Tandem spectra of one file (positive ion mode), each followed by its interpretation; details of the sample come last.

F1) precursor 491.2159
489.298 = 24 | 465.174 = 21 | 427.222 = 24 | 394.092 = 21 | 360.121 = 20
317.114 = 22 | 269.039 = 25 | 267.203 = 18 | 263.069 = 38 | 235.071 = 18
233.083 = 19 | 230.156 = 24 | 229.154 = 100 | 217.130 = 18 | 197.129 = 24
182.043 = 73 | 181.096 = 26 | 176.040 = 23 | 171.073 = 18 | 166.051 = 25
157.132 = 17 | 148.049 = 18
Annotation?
Ion C20H35N4O8S+, likely [M+H]+ of C20H34N4O8S; structure open. Likely class: Polypeptides. A better scan would help confirm this. (p = 0.91). Eluted at 1.7 min.

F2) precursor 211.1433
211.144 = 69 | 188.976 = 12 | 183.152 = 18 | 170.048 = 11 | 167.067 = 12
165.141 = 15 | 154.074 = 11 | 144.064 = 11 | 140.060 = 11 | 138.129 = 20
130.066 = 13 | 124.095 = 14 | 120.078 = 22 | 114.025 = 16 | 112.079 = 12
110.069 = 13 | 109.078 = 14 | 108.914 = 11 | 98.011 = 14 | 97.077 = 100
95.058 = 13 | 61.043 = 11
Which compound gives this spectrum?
Tentative composition C11H19N2O2+. A better scan would help confirm this. (p = 0.82). Eluted at 2.8 min.

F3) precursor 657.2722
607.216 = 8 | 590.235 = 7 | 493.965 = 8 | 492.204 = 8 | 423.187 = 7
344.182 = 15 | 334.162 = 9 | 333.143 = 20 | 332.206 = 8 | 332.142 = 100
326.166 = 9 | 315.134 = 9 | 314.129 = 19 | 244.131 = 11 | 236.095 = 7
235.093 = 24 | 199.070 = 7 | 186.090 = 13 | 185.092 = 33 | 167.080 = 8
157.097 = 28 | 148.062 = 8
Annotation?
Ion C27H41N6O13+, likely [M+H]+ of C27H40N6O13; structure open. A better scan would help confirm this. (p = 0.77). Eluted at 3.4 min.
Possible structures for C27H40N6O13 [M+H]+ (probability): CC(C)C(NC(=O)C(CC(=O)O)NC(=O)C1CCC(=O)N1)C(=O)N1CCCC1C(=O)NC(CO)C(=O)NC(CCC(=O)O)C(=O)O (in silico), p=16%; something else, p=84%

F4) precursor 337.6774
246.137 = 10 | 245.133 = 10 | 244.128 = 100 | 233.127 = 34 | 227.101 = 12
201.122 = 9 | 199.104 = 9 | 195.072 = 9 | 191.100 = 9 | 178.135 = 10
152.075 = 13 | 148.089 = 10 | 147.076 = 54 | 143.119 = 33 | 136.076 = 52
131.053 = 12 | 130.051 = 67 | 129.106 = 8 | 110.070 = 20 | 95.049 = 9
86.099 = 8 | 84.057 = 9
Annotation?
Formula: undetermined. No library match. Eluted at 3.7 min.

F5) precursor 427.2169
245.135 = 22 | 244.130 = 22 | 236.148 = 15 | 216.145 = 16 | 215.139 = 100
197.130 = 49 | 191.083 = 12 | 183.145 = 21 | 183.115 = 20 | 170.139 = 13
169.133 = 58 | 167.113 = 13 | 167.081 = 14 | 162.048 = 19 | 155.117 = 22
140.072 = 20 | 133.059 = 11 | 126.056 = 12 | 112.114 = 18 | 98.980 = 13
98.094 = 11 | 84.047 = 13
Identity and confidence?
Tentative composition C19H31N4O7+. A better scan would help confirm this. (p = 0.78). Eluted at 2.7 min.

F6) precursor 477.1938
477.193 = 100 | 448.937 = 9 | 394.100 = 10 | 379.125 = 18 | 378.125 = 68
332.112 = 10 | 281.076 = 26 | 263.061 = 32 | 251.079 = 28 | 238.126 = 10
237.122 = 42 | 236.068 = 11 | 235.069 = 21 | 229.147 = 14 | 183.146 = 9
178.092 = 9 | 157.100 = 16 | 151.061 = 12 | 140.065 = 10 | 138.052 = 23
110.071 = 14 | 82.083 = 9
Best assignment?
Ion C20H30N4NaO8+, likely [M+Na]+ of C20H30N4O8; structure open. Likely class: Polypeptides. A better scan would help confirm this. (p = 0.90). Eluted at 2.6 min.
Possible structures for C20H30N4O8 [M+Na]+ (probability): CC(C)C(NC(=O)C1CCCN1C(=O)C(CCC(=O)O)NC(=O)C1CCC(=O)N1)C(=O)O (in silico), p=18%; something else, p=82%

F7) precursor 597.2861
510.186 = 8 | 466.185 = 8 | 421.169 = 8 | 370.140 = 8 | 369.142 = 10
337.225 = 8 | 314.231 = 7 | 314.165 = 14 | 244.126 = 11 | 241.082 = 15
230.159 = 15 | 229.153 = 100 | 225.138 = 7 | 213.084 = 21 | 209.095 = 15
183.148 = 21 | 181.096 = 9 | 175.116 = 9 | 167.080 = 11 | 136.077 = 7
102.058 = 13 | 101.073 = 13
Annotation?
Ion C26H41N6O10+, likely [M+H]+ of C26H40N6O10; structure open. A better scan would help confirm this. (p = 0.87). Eluted at 3.6 min.

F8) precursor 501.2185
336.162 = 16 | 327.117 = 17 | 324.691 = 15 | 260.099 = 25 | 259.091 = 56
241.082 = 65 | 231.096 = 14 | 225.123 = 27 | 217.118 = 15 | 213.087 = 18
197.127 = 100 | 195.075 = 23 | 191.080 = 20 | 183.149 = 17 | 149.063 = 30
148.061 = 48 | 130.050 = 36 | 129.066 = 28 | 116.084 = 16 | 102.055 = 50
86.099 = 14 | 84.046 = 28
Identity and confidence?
Low-mass fragments fit 102.055 C4H8NO2+, 84.046 C4H6NO+. Commonly read as 84.046 (glutamate or glutamine fragment), though other structures fit. Formula: undetermined. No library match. Eluted at 3.5 min.

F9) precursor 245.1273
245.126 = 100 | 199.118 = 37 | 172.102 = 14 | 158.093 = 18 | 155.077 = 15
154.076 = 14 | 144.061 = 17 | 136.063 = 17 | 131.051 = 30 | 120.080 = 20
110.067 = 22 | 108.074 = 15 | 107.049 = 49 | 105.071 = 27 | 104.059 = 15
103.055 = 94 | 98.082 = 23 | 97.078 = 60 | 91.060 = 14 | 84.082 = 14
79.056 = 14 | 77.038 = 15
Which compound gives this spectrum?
Ion C14H17N2O2+, likely [M+H]+ of C14H16N2O2; structure open. (p = 0.79). Eluted at 3.8 min.

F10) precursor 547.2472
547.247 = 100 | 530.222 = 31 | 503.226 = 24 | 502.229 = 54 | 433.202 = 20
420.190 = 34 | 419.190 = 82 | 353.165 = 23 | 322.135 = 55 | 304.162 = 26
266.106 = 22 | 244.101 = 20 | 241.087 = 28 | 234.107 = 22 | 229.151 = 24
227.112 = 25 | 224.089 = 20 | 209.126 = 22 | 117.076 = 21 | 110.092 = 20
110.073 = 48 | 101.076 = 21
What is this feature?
Precursor loses NH3 to 530.222, CH3NO to 502.229. Tentative composition C23H36N6NaO8+. Another ion of the same compound would help confirm this. (p = 0.56). Eluted at 3.6 min.

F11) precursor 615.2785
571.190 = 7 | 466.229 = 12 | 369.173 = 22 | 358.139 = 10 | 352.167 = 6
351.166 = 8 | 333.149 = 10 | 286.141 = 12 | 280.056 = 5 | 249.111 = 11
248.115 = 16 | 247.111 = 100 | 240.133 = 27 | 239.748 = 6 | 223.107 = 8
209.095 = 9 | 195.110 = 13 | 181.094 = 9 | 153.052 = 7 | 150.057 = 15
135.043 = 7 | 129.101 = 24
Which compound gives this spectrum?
Ion C26H43N6O9S+, likely [M+H]+ of C26H42N6O9S; structure open. Likely class: Polypeptides. A better scan would help confirm this. (p = 0.90). Eluted at 1.7 min.
Possible structures for C26H42N6O9S [M+H]+ (probability): CSCCC(NC(=O)C1CCCN1C(=O)C(CCC(=O)O)NC(=O)C(CCCCN)NC(=O)C1CCC(=O)N1)C(=O)O (in silico), p=19%; something else, p=81%

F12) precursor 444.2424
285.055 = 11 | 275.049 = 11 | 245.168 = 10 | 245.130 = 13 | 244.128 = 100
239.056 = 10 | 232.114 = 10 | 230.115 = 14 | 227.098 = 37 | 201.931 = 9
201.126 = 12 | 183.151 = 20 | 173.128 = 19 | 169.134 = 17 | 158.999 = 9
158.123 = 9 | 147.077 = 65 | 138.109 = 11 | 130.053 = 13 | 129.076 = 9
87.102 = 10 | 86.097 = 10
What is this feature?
Low-mass fragments fit 86.097 C5H12N+. Formula: undetermined. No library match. Eluted at 2.1 min.

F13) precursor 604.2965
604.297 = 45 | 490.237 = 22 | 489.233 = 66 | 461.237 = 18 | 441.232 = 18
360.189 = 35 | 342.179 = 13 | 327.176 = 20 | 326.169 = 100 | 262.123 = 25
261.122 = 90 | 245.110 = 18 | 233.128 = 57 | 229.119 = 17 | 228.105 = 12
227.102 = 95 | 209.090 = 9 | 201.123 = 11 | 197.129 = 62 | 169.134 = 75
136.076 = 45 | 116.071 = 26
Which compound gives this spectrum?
Likely beta-casochemotide-1, CC(C)C(NC(=O)C1CCCN1C(=O)C(N)Cc1ccc(O)cc1)C(=O)NC(CCC(=O)O)C(=O)N1CCCC1C(=O)O or a close isomer (C29H41N5O9, [M+H]+). Likely class: Polypeptides. (p = 0.73). Eluted at 3.8 min.
Possible structures for C29H41N5O9 [M+H]+ (probability): beta-casochemotide-1, CC(C)C(NC(=O)C1CCCN1C(=O)C(N)Cc1ccc(O)cc1)C(=O)NC(CCC(=O)O)C(=O)N1CCCC1C(=O)O, p=73%; something else, p=27%

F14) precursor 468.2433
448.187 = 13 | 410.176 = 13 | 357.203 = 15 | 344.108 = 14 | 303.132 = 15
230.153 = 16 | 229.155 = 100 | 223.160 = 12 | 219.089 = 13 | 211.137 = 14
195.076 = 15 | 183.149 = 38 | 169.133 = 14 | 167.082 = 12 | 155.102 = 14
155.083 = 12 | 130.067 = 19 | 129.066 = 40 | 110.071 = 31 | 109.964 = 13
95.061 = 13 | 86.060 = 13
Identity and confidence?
Low-mass fragments fit 95.061 C5H7N2+, 86.060 C4H8NO+. Formula: undetermined. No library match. Eluted at 3.6 min.

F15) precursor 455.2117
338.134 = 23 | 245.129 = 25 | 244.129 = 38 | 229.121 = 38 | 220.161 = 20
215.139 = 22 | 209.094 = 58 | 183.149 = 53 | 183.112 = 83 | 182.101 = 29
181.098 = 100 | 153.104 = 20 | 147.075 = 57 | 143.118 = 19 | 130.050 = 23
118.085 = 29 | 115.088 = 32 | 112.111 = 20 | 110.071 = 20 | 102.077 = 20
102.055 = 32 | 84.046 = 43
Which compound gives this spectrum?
Low-mass fragments fit 118.085 C5H12NO2+, 115.088 C5H11N2O+, 112.111 C7H14N+, 102.055 C4H8NO2+, 84.046 C4H6NO+. Commonly read as 84.046 (glutamate or glutamine fragment), though other structures fit. Formula: undetermined. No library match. Eluted at 3.5 min.

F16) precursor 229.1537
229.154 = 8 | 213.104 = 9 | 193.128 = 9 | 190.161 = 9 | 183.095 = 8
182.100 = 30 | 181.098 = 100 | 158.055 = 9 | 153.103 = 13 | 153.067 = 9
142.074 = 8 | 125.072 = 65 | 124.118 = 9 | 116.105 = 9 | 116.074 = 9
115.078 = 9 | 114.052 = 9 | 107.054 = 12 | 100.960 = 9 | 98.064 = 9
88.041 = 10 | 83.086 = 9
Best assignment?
Tentative composition C11H21N2O3+. Possibly formed in the source. (p = 0.66). Eluted at 2.3 min.

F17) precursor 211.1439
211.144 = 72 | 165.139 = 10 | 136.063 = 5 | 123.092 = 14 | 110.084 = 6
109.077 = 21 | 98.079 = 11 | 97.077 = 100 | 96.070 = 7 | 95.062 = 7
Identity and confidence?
Ion C11H19N2O2+, likely [M+H]+ of C11H18N2O2; structure open. A better scan would help confirm this. (p = 0.78). Eluted at 3.3 min.
Possible structures for C11H18N2O2 [M+H]+ (probability): 3-ethyl-4-[(3-methylimidazol-4-yl)methyl]oxolan-2-ol, CCC1C(Cc2cncn2C)COC1O, p=13%; something else, p=87%

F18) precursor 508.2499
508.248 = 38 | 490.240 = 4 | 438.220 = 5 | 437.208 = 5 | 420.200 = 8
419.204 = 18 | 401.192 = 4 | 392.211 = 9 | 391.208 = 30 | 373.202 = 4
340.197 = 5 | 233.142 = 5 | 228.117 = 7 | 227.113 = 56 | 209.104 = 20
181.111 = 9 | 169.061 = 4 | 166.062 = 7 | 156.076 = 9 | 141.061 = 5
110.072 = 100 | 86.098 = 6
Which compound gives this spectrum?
Ion C22H34N7O7+, likely [M+H]+ of C22H33N7O7; structure open. (p = 0.85). Eluted at 2.3 min.
Possible structures for C22H33N7O7 [M+H]+ (probability): CC(C)CC(NC(=O)CNC(=O)C1CCC(=O)N1)C(=O)NC(Cc1cnc[nH]1)C(=O)NC(C)C(=O)O (in silico), p=12%; CCC(C)C(NC(=O)CNC(=O)C1CCC(=O)N1)C(=O)NC(Cc1cnc[nH]1)C(=O)NC(C)C(=O)O (in silico), p=7%; something else, p=81%

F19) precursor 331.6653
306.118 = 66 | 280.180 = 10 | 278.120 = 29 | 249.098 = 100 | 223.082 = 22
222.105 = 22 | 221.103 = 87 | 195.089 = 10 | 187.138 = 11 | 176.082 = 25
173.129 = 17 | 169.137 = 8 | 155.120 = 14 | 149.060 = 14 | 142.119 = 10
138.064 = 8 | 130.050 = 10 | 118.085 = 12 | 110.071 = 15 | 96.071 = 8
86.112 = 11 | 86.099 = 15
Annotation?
Low-mass fragments fit 118.085 C5H12NO2+, 86.099 C5H12N+. Commonly read as 86.099 (leucine or isoleucine immonium), though other structures fit. Formula: undetermined. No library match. Eluted at 3.3 min.

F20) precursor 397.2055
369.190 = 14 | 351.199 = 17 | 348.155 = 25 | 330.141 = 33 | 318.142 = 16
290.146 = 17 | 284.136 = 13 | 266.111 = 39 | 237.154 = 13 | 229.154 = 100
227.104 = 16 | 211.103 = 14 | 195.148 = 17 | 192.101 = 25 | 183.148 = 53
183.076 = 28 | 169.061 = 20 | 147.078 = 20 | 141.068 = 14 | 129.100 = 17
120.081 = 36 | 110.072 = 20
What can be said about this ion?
Precursor loses CH2O2 to 351.199. Tentative composition C18H29N4O6+. A better scan would help confirm this. (p = 0.72). Eluted at 3.7 min.
Possible structures for C18H28N4O6 [M+H]+ (probability): CCC(C)C(NC(=O)C1CCCN1C(=O)CNC(=O)C1CCC(=O)N1)C(=O)O (in silico), p=8%; CC(C)CC(NC(=O)C1CCCN1C(=O)CNC(=O)C1CCC(=O)N1)C(=O)O (in silico), p=4%; something else, p=88%

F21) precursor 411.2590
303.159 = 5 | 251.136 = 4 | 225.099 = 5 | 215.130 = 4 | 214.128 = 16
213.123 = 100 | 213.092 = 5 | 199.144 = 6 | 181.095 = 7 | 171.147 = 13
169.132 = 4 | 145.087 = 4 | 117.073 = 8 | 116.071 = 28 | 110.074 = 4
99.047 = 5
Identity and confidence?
Ion C20H35N4O5+, likely [M+H]+ of C20H34N4O5; structure open. (p = 0.80). Eluted at 3.4 min.
Possible structures for C20H34N4O5 [M+H]+ (probability): CC(C)C(N)C(=O)NC(C(=O)N1CCCC1C(=O)N1CCCC1C(=O)O)C(C)C, p=48%; something else, p=52%

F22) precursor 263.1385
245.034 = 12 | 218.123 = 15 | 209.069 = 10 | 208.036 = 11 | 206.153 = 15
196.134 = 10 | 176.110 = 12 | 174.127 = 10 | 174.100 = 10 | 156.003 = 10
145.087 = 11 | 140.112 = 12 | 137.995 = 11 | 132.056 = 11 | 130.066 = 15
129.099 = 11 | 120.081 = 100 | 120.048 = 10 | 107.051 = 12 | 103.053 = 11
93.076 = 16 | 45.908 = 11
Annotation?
Tentative composition C14H19N2O3+. A better scan would help confirm this. (p = 0.82). Eluted at 2.5 min.

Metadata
Mass spectrometer: maxis
Preparation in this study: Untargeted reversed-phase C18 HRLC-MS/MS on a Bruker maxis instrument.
This injection: run type: medium control; medium: RPMI
Project: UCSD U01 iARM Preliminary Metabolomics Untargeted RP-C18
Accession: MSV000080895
